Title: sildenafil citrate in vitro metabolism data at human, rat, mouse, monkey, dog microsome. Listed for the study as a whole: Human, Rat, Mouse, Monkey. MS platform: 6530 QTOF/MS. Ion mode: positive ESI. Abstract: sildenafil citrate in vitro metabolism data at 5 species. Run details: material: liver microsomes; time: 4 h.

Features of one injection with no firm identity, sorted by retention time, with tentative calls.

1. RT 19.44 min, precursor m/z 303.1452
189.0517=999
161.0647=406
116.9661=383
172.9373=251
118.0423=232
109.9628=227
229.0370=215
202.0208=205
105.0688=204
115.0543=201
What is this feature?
Small ions: 115.0543 C9H7+.

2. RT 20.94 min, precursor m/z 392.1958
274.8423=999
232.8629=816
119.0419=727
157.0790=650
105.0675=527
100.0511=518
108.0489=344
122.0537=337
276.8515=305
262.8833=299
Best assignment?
Small ions: 100.0511 C3H6N3O+.

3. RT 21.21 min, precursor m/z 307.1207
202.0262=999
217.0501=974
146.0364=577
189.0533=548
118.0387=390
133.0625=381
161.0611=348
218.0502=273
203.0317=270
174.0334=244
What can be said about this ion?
Losses from the precursor: C6H10O4 to 161.0611.

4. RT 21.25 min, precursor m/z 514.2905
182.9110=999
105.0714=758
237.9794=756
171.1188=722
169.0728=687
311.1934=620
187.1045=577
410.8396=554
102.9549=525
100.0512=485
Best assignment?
Small ions: 169.0728 C6H9N4O2+, 100.0512 C3H6N3O+.

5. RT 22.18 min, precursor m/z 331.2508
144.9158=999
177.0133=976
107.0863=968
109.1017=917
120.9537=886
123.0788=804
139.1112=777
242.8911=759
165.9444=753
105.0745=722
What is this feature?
Small ions: 109.1017 C8H13+, 107.0863 C8H11+.

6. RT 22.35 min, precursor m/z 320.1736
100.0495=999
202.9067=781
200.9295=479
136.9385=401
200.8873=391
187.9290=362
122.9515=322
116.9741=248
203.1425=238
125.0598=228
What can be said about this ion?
Small ions: 125.0598 C7H9O2+.

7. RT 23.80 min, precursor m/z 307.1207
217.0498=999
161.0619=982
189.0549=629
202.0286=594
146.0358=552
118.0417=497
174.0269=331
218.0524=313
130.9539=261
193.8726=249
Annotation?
Losses from the precursor: C6H10O4 to 161.0619.

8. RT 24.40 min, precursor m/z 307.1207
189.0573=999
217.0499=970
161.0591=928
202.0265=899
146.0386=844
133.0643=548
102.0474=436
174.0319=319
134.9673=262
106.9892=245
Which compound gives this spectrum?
Unknown.

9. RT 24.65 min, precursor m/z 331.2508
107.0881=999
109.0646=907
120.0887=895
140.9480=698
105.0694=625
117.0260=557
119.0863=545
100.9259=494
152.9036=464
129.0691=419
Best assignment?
Small ions: 119.0863 C9H11+.

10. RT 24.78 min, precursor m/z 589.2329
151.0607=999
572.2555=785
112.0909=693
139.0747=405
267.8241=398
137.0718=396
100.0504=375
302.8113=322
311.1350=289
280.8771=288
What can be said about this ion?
Small ions: 151.0607 C5H11O5+, 137.0718 C7H9N2O+.

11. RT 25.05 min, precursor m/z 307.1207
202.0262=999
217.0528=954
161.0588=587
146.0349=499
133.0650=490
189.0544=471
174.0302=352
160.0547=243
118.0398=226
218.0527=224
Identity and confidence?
Small ions: 133.0650 C9H9O+.

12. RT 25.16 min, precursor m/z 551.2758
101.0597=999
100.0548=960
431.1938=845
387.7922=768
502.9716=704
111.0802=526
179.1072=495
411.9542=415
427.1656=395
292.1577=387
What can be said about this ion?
Small ions: 101.0597 C5H9O2+.

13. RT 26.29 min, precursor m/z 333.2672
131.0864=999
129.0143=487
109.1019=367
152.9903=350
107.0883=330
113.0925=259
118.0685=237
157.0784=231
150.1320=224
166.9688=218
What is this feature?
Small ions: 131.0864 C10H11+, 109.1019 C8H13+.

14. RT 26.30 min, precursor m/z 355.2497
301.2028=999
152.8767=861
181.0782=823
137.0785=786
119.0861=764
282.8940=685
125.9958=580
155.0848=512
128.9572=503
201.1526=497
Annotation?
Tentative composition C20H35O5+. Some main peaks are unassigned, so the spectrum may be mixed.

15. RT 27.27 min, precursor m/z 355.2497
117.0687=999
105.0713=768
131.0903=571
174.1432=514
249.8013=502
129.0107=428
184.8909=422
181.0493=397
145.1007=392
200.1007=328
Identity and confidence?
Tentative composition C20H35O5+. Some main peaks are unassigned, so the spectrum may be mixed.

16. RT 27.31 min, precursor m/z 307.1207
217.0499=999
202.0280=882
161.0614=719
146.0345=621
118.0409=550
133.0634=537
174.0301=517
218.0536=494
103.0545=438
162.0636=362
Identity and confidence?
Losses from the precursor: C6H10O4 to 161.0614. Small ions: 103.0545 C8H7+.

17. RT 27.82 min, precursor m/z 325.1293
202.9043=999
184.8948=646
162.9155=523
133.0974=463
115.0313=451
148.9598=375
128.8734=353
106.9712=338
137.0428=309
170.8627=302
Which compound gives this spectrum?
Small ions: 133.0974 C5H13N2O2+.

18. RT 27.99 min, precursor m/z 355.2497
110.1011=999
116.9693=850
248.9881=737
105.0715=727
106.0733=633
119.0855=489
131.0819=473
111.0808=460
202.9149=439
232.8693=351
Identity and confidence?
Tentative composition C20H35O5+. Some main peaks are unassigned, so the spectrum may be mixed.

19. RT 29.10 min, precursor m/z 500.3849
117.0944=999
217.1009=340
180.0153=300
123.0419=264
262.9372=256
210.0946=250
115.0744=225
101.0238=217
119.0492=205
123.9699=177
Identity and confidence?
Small ions: 119.0492 C8H7O+, 101.0238 C4H5O3+.

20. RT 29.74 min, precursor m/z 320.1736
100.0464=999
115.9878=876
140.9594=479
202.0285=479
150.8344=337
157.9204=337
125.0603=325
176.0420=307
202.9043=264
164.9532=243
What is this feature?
Small ions: 125.0603 C7H9O2+.

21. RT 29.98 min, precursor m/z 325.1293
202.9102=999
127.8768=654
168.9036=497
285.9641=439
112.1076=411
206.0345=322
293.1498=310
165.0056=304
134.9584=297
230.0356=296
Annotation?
No confident match or formula.

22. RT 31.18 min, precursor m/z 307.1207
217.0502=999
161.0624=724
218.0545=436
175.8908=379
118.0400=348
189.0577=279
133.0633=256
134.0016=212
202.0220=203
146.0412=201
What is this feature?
Losses from the precursor: C6H10O4 to 161.0624. Small ions: 118.0400 C6H4N3+.

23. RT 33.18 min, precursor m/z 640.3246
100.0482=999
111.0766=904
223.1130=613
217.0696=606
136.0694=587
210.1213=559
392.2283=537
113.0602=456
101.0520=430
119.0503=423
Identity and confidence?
Small ions: 113.0602 C6H9O2+.

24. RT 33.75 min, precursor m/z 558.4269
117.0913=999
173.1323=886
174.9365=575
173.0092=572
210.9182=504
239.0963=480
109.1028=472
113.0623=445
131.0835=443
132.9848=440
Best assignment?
Small ions: 173.0092 C6H5O6+, 117.0913 C6H13O2+.

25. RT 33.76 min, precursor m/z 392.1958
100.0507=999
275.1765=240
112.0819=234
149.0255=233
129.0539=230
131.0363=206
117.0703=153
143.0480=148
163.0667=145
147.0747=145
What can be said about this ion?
Small ions: 117.0703 C9H9+, 100.0507 C3H6N3O+.

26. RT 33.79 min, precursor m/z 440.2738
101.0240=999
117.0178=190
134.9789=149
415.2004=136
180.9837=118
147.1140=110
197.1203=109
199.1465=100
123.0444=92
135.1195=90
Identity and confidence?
Small ions: 123.0444 C7H7O2+, 101.0240 C4H5O3+.

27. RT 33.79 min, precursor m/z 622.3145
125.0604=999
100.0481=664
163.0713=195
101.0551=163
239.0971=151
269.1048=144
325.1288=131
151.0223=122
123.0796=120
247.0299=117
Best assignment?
Small ions: 125.0604 C7H9O2+.

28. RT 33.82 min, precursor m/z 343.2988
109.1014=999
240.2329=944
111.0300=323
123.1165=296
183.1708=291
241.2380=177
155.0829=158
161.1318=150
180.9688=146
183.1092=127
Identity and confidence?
Small ions: 109.1014 C8H13+.

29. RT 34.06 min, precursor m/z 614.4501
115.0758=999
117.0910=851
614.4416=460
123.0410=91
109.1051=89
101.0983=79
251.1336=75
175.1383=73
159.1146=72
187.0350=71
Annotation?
Small ions: 117.0910 C6H13O2+, 115.0758 C6H11O2+.

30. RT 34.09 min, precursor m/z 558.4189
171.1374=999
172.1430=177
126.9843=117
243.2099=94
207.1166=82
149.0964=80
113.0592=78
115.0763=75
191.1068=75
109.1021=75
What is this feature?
Small ions: 149.0964 C10H13O+.

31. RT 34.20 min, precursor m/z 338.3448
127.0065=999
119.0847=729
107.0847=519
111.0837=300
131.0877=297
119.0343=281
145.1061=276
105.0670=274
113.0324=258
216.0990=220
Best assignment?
Small ions: 119.0343 C4H7O4+.

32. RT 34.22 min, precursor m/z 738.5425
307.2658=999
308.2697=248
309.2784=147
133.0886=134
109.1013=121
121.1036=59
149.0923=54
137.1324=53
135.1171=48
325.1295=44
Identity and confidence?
Small ions: 149.0923 C5H13N2O3+, 109.1013 C8H13+.

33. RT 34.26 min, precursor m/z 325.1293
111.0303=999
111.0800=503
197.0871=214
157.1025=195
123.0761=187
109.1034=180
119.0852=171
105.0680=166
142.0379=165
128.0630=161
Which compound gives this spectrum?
No annotation.

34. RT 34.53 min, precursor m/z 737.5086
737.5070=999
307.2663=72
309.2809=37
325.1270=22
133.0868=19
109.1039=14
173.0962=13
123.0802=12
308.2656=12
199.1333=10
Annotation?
Small ions: 133.0868 C6H13O3+. Often a marker: 133.0868 (polyethylene glycol unit); isomers are possible.
